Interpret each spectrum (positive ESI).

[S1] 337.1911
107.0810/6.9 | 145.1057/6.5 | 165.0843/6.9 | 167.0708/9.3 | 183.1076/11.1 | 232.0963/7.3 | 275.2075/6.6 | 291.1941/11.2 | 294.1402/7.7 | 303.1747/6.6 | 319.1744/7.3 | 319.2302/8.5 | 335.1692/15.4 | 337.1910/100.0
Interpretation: Ion formula probably C21H25N2O2+. Elutes at 4.0 min.

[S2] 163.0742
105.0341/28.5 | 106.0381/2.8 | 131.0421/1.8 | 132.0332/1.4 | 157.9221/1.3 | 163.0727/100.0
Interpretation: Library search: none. Ranked ion formulas (unconfirmed): C10H11O2+ (50% of fragment height). Elutes at 4.0 min.

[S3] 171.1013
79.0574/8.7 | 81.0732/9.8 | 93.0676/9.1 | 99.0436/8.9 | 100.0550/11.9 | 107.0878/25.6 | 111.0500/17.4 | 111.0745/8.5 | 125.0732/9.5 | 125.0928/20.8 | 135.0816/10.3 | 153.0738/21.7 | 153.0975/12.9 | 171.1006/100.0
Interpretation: Ion formula probably C9H15O3+. Elutes at 4.1 min.

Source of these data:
Organism or sample type: Homo sapiens
Acquired on: maXis
Preparation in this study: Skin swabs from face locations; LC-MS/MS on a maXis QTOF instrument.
Sample: material: facial skin swab; treatment: Colgate facial cleanser; time: day 1, 8 hours after first use
Title: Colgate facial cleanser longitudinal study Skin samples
